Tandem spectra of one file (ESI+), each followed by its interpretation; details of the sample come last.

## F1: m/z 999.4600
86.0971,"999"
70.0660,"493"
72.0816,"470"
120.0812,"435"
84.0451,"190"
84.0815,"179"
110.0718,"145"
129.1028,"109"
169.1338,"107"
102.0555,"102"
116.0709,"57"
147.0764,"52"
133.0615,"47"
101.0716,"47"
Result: Small ions: 147.0764 C5H11N2O3+, 129.1028 C6H13N2O+, 116.0709 C5H10NO2+, 102.0555 C4H8NO2+, 86.0971 C5H12N+, 84.0815 C5H10N+, 84.0451 C4H6NO+, 72.0816 C4H10N+, 70.0660 C4H8N+. Eluted at 8.4 min.

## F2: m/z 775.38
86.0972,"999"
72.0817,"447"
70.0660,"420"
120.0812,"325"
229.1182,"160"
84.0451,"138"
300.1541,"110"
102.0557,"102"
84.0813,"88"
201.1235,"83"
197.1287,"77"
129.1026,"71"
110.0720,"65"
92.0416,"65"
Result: Small ions: 129.1026 C6H13N2O+, 102.0557 C4H8NO2+, 86.0972 C5H12N+, 84.0813 C5H10N+, 84.0451 C4H6NO+, 72.0817 C4H10N+, 70.0660 C4H8N+. Eluted at 8.4 min.

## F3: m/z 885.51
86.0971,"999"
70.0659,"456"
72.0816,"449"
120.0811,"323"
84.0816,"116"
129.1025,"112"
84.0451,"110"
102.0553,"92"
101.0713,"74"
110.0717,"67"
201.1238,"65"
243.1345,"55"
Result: Small ions: 129.1025 C6H13N2O+, 110.0717 C5H8N3+, 102.0553 C4H8NO2+, 101.0713 C4H9N2O+, 86.0971 C5H12N+, 84.0816 C5H10N+, 84.0451 C4H6NO+, 72.0816 C4H10N+, 70.0659 C4H8N+. Eluted at 8.4 min.

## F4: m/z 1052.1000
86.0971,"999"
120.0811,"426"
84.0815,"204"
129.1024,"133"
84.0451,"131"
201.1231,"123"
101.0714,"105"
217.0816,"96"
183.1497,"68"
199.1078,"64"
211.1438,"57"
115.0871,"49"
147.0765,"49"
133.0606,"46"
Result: Small ions: 129.1024 C6H13N2O+, 101.0714 C4H9N2O+, 86.0971 C5H12N+, 84.0815 C5H10N+, 84.0451 C4H6NO+. Eluted at 8.4 min.

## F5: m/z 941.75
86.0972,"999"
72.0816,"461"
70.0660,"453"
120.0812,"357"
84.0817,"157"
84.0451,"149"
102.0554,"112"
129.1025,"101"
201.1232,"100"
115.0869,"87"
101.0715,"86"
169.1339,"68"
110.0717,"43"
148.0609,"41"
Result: Small ions: 169.1339 C9H17N2O+, 129.1025 C6H13N2O+, 115.0869 C5H11N2O+, 102.0554 C4H8NO2+, 101.0715 C4H9N2O+, 86.0972 C5H12N+, 84.0817 C5H10N+, 84.0451 C4H6NO+, 72.0816 C4H10N+, 70.0660 C4H8N+. Eluted at 8.4 min.

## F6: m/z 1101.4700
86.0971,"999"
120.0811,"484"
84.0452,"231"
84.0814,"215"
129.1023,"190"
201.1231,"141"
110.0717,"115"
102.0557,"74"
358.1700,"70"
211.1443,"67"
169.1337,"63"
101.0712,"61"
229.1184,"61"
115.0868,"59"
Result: Small ions: 115.0868 C5H11N2O+, 110.0717 C5H8N3+, 102.0557 C4H8NO2+, 101.0712 C4H9N2O+, 86.0971 C5H12N+, 84.0814 C5H10N+, 84.0452 C4H6NO+. Eluted at 8.4 min.

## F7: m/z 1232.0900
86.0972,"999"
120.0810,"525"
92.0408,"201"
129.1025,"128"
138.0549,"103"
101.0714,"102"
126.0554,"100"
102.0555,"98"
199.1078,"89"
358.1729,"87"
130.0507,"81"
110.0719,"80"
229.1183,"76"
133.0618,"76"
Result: Small ions: 130.0507 C5H8NO3+, 129.1025 C6H13N2O+, 126.0554 C6H8NO2+, 102.0555 C4H8NO2+, 101.0714 C4H9N2O+, 86.0972 C5H12N+. Eluted at 8.4 min.

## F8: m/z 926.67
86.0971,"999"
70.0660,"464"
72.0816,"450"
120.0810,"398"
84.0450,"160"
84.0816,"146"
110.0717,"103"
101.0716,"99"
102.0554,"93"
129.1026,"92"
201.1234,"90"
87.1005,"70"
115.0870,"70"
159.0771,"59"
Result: Small ions: 159.0771 C6H11N2O3+, 129.1026 C6H13N2O+, 115.0870 C5H11N2O+, 110.0717 C5H8N3+, 102.0554 C4H8NO2+, 101.0716 C4H9N2O+, 86.0971 C5H12N+, 84.0816 C5H10N+, 84.0450 C4H6NO+, 72.0816 C4H10N+, 70.0660 C4H8N+. Eluted at 8.4 min.

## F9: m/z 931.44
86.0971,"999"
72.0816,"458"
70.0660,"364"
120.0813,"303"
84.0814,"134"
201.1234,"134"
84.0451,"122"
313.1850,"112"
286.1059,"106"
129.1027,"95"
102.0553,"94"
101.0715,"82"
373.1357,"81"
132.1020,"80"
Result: Small ions: 129.1027 C6H13N2O+, 102.0553 C4H8NO2+, 101.0715 C4H9N2O+, 86.0971 C5H12N+, 84.0814 C5H10N+, 84.0451 C4H6NO+, 72.0816 C4H10N+, 70.0660 C4H8N+. Eluted at 8.4 min.

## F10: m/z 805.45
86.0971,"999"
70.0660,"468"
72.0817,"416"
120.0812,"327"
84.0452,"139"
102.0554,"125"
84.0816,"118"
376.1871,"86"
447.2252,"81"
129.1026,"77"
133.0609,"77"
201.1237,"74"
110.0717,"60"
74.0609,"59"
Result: Small ions: 129.1026 C6H13N2O+, 110.0717 C5H8N3+, 102.0554 C4H8NO2+, 86.0971 C5H12N+, 84.0816 C5H10N+, 84.0452 C4H6NO+, 74.0609 C3H8NO+, 72.0817 C4H10N+, 70.0660 C4H8N+. Eluted at 8.4 min.

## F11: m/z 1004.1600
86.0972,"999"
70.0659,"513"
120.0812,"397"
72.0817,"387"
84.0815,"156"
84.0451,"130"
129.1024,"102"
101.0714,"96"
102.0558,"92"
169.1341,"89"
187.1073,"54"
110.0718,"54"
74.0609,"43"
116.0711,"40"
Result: Small ions: 169.1341 C9H17N2O+, 102.0558 C4H8NO2+, 101.0714 C4H9N2O+, 86.0972 C5H12N+, 84.0815 C5H10N+, 84.0451 C4H6NO+, 72.0817 C4H10N+, 70.0659 C4H8N+. Eluted at 8.4 min.

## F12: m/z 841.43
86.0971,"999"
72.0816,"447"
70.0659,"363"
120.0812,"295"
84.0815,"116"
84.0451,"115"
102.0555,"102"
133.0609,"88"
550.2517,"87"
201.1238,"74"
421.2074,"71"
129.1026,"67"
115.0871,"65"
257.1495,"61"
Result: Small ions: 129.1026 C6H13N2O+, 115.0871 C5H11N2O+, 102.0555 C4H8NO2+, 86.0971 C5H12N+, 84.0815 C5H10N+, 84.0451 C4H6NO+, 72.0816 C4H10N+, 70.0659 C4H8N+. Eluted at 8.4 min.

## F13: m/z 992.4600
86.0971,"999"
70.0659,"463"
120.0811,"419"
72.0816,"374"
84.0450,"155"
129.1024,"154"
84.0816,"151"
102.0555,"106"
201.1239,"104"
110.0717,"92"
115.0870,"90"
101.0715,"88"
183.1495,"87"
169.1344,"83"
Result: Small ions: 169.1344 C9H17N2O+, 115.0870 C5H11N2O+, 110.0717 C5H8N3+, 102.0555 C4H8NO2+, 101.0715 C4H9N2O+, 86.0971 C5H12N+, 84.0816 C5H10N+, 84.0450 C4H6NO+, 72.0816 C4H10N+, 70.0659 C4H8N+. Eluted at 8.4 min.

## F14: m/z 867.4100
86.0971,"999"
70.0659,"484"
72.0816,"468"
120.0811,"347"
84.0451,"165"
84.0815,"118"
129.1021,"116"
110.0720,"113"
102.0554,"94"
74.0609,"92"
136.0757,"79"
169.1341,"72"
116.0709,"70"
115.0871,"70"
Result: Small ions: 169.1341 C9H17N2O+, 116.0709 C5H10NO2+, 115.0871 C5H11N2O+, 102.0554 C4H8NO2+, 86.0971 C5H12N+, 84.0815 C5H10N+, 84.0451 C4H6NO+, 74.0609 C3H8NO+, 72.0816 C4H10N+, 70.0659 C4H8N+. Eluted at 8.4 min.

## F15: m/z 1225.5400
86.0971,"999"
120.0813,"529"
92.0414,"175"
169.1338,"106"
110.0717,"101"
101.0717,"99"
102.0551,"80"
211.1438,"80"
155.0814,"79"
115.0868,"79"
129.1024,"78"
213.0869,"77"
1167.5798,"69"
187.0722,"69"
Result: Small ions: 129.1024 C6H13N2O+, 115.0868 C5H11N2O+, 110.0717 C5H8N3+, 102.0551 C4H8NO2+, 101.0717 C4H9N2O+, 86.0971 C5H12N+. Eluted at 8.4 min.

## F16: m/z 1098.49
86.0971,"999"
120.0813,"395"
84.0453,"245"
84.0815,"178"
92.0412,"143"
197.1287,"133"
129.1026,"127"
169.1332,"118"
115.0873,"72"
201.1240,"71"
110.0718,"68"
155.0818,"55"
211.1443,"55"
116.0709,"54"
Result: Small ions: 155.0818 C7H11N2O2+, 129.1026 C6H13N2O+, 116.0709 C5H10NO2+, 115.0873 C5H11N2O+, 110.0718 C5H8N3+, 86.0971 C5H12N+, 84.0815 C5H10N+, 84.0453 C4H6NO+. Eluted at 8.5 min.

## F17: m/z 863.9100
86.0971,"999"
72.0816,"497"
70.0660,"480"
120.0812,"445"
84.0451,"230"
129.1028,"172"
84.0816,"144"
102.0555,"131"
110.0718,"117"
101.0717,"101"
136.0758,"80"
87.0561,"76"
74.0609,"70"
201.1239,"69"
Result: Small ions: 129.1028 C6H13N2O+, 102.0555 C4H8NO2+, 101.0717 C4H9N2O+, 87.0561 C3H7N2O+, 86.0971 C5H12N+, 84.0816 C5H10N+, 84.0451 C4H6NO+, 74.0609 C3H8NO+, 72.0816 C4H10N+, 70.0660 C4H8N+. Eluted at 8.5 min.

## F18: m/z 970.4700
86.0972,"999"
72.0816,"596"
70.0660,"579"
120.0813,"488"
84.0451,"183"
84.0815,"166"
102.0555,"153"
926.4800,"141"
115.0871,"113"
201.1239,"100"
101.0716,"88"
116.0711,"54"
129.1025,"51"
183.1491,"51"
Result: Small ions: 129.1025 C6H13N2O+, 116.0711 C5H10NO2+, 115.0871 C5H11N2O+, 102.0555 C4H8NO2+, 101.0716 C4H9N2O+, 86.0972 C5H12N+, 84.0815 C5H10N+, 84.0451 C4H6NO+, 72.0816 C4H10N+, 70.0660 C4H8N+. Eluted at 8.5 min.

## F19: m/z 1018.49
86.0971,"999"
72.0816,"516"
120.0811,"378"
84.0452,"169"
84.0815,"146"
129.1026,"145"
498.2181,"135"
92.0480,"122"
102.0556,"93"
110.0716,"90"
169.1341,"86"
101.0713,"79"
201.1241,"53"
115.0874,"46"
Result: Small ions: 169.1341 C9H17N2O+, 129.1026 C6H13N2O+, 110.0716 C5H8N3+, 102.0556 C4H8NO2+, 101.0713 C4H9N2O+, 86.0971 C5H12N+, 84.0815 C5H10N+, 84.0452 C4H6NO+, 72.0816 C4H10N+. Eluted at 8.5 min.

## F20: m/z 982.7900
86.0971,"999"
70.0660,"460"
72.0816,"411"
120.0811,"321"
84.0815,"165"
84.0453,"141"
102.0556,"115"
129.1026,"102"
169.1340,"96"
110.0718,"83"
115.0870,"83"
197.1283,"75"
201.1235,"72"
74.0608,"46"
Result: Small ions: 169.1340 C9H17N2O+, 129.1026 C6H13N2O+, 115.0870 C5H11N2O+, 102.0556 C4H8NO2+, 86.0971 C5H12N+, 84.0815 C5H10N+, 84.0453 C4H6NO+, 72.0816 C4H10N+, 70.0660 C4H8N+. Eluted at 8.5 min.

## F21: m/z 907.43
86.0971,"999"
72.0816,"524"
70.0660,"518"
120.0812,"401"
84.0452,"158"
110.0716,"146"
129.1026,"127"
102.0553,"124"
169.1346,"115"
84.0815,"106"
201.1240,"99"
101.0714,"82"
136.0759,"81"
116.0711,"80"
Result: Small ions: 169.1346 C9H17N2O+, 136.0759 C8H10NO+, 129.1026 C6H13N2O+, 116.0711 C5H10NO2+, 110.0716 C5H8N3+, 102.0553 C4H8NO2+, 101.0714 C4H9N2O+, 86.0971 C5H12N+, 84.0815 C5H10N+, 84.0452 C4H6NO+, 72.0816 C4H10N+, 70.0660 C4H8N+. Eluted at 8.5 min.

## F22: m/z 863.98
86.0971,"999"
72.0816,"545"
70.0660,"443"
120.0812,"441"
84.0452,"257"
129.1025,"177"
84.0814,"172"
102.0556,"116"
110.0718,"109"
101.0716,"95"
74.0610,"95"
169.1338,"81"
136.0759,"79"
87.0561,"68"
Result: Small ions: 136.0759 C8H10NO+, 129.1025 C6H13N2O+, 102.0556 C4H8NO2+, 101.0716 C4H9N2O+, 87.0561 C3H7N2O+, 86.0971 C5H12N+, 84.0814 C5H10N+, 84.0452 C4H6NO+, 74.0610 C3H8NO+, 72.0816 C4H10N+, 70.0660 C4H8N+. Eluted at 8.5 min.

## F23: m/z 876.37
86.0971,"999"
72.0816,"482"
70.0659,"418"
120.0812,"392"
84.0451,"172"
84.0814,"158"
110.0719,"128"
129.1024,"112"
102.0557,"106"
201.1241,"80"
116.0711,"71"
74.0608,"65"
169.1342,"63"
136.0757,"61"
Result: Small ions: 169.1342 C9H17N2O+, 116.0711 C5H10NO2+, 102.0557 C4H8NO2+, 86.0971 C5H12N+, 84.0814 C5H10N+, 84.0451 C4H6NO+, 74.0608 C3H8NO+, 72.0816 C4H10N+, 70.0659 C4H8N+. Eluted at 8.5 min.

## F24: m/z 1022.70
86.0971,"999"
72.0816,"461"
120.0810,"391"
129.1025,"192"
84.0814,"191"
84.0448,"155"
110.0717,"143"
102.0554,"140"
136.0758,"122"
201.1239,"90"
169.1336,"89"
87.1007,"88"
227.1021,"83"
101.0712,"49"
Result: Small ions: 129.1025 C6H13N2O+, 110.0717 C5H8N3+, 102.0554 C4H8NO2+, 86.0971 C5H12N+, 84.0814 C5H10N+, 84.0448 C4H6NO+, 72.0816 C4H10N+. Eluted at 8.5 min.

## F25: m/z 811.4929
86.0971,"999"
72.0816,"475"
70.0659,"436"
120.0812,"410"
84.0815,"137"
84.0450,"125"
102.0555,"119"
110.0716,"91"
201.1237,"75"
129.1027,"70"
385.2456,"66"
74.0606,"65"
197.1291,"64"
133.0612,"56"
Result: Small ions: 129.1027 C6H13N2O+, 110.0716 C5H8N3+, 102.0555 C4H8NO2+, 86.0971 C5H12N+, 84.0815 C5H10N+, 84.0450 C4H6NO+, 74.0606 C3H8NO+, 72.0816 C4H10N+, 70.0659 C4H8N+. Eluted at 8.5 min.

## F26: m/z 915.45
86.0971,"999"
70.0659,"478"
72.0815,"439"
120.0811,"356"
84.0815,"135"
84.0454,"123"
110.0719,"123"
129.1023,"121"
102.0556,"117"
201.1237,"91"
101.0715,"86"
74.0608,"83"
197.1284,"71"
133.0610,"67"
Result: Small ions: 102.0556 C4H8NO2+, 101.0715 C4H9N2O+, 86.0971 C5H12N+, 84.0815 C5H10N+, 74.0608 C3H8NO+, 72.0815 C4H10N+, 70.0659 C4H8N+. Eluted at 8.5 min.

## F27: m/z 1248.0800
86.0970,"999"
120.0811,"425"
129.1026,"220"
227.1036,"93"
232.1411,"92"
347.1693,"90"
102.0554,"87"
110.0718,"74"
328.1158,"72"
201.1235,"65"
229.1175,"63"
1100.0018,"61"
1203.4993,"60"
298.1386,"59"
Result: Small ions: 129.1026 C6H13N2O+, 102.0554 C4H8NO2+, 86.0970 C5H12N+. Eluted at 8.5 min.

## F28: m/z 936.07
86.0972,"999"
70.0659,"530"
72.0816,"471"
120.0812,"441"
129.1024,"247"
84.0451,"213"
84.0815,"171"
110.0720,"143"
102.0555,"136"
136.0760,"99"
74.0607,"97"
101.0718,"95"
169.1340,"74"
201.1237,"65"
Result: Small ions: 169.1340 C9H17N2O+, 136.0760 C8H10NO+, 129.1024 C6H13N2O+, 102.0555 C4H8NO2+, 101.0718 C4H9N2O+, 86.0972 C5H12N+, 84.0815 C5H10N+, 84.0451 C4H6NO+, 74.0607 C3H8NO+, 72.0816 C4H10N+, 70.0659 C4H8N+. Eluted at 8.5 min.

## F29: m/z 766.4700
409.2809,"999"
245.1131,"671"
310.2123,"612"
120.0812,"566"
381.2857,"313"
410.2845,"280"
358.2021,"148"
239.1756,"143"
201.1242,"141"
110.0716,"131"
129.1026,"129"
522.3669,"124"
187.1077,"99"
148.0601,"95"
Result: Small ions: 129.1026 C6H13N2O+, 110.0716 C5H8N3+. Eluted at 8.5 min.

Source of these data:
Species: Nostoc punctiforme
Instrument: Q Exactive
Preparation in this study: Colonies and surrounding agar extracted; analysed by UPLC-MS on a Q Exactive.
Strain: ATCC 29133 (PCC 73102)
Genotype: wild type
Data set: Nostoc punctiforme ATCC 29133
MassIVE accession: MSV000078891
